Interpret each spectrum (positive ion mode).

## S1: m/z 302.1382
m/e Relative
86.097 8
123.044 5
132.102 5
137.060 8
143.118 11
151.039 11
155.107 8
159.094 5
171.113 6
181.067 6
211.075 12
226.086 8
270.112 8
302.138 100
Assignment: Tentatively Crinamine, COC1C=CC23c4cc5c(cc4CN(CC2O)C3C1)OCO5 or a related isomer (C17H19NO4, [M+H]+). Confidence 0.67. RT 118 s.
Ranked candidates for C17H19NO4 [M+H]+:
  Crinamine, COC1C=CC23c4cc5c(cc4CN(CC2O)C3C1)OCO5 (25%)
  other (75%)
Annotated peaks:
  86.097: C5H12N+
  123.044: C7H7O2+
  132.102: C6H14NO2+
  137.060: C8H9O2+
  151.039: C8H7O3+
  155.107: C9H15O2+
  211.075: C14H11O2+ (C3H9NO2 lost)
  226.086: C14H12NO2+ (C3H8O2 lost)
  270.112: C16H16NO3+ (CH4O lost)
  302.138: precursor

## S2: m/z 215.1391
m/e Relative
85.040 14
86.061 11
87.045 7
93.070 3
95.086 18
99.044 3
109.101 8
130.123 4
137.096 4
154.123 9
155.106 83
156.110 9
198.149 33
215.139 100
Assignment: Tentatively Dethiobiotin, CC1NC(=O)NC1CCCCCC(=O)O or a related isomer (C10H18N2O3, [M+H]+). Confidence 0.54. RT 118 s.
Ranked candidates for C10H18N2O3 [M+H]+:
  Dethiobiotin, CC1NC(=O)NC1CCCCCC(=O)O (31%)
  other (69%)
Annotated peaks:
  85.040: C3H5N2O+
  86.061: C4H8NO+
  87.045: C4H7O2+
  95.086: C7H11+
  109.101: C8H13+
  130.123: C7H16NO+ (C3H3NO2 lost)
  137.096: C9H13O+ (CH6N2O2 lost)
  154.123: C9H16NO+ (CH3NO2 lost)
  155.106: C9H15O2+ (CH4N2O lost)
  215.139: precursor

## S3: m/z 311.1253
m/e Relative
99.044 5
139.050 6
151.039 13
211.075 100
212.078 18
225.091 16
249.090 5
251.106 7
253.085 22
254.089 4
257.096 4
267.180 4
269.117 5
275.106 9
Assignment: Tentative composition C14H19N2O6+. The call may need more than this one scan. Some main peaks are unassigned, so the spectrum may be mixed. RT 119 s.

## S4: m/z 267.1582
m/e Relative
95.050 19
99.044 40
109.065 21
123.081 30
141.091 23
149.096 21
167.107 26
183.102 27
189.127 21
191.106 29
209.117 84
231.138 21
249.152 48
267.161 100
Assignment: Neutral losses: 2 H2O to 231.138. By mass alone: 109.065 C7H9O+, 99.044 C5H7O2+, 95.050 C6H7O+. RT 119 s.

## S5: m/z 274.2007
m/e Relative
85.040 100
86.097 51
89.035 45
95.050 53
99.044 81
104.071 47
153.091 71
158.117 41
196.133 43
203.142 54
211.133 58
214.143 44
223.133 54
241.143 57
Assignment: Tentative composition C14H28NO4+. Confidence 0.76. RT 120 s.
Annotated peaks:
  95.050: C6H7O+
  99.044: C5H7O2+
  158.117: C8H16NO2+
  196.133: C11H18NO2+ (C3H10O2 lost)
  203.142: C14H19O+ (H9NO3 lost)
  211.133: C12H19O3+ (C2H9NO lost)
  214.143: C11H20NO3+ (C3H8O lost)

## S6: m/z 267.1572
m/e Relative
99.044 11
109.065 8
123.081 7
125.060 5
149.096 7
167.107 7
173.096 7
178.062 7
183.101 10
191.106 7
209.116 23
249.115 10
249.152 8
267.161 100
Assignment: Tentative composition C15H23O4+. This scan alone may not settle the call. Confidence 0.87. RT 124 s.
Annotated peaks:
  99.044: C5H7O2+
  109.065: C7H9O+
  125.060: C7H9O2+
  149.096: C10H13O+
  167.107: C10H15O2+
  173.096: C12H13O+ (C3H10O3 lost)
  178.062: C10H10O3+•
  183.101: C10H15O3+ (C5H8O lost)
  191.106: C12H15O2+ (C3H8O2 lost)
  267.161: precursor

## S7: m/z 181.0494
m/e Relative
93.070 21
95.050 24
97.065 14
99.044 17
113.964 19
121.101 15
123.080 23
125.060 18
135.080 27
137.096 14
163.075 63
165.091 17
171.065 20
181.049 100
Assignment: The ion is C9H9O4+. RT 126 s.

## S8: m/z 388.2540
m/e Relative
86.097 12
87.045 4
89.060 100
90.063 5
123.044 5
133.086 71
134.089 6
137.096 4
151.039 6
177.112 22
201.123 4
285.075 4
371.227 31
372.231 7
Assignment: Likely Octaethylene glycol, OCCOCCOCCOCCOCCOCCOCCOCCO (C16H34O9, [M+NH4]+). Likely class: Organooxygen compounds. Confidence 0.87. RT 126 s.
Ranked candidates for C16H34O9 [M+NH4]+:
  Octaethylene glycol, OCCOCCOCCOCCOCCOCCOCCOCCO (87%)
  other (13%)
Annotated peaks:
  89.060: C4H9O2+ from *CCOCCO
  123.044: C7H7O2+
  133.086: C6H13O3+ from *CCOCCOCCO
  137.096: C9H13O+
  151.039: C8H7O3+
  177.112: C8H17O4+ from *CCOCCOCCOCCO
  371.227: C16H35O9+ (NH3 lost)

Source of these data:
Organism or sample type: Homo sapiens
MS platform: Q Exactive
Study design: Untargeted LC-MS/MS of human skin swabs collected after people interacted with public drinking fountains, as a course project.
Sample metadata: material: skin swab
Project: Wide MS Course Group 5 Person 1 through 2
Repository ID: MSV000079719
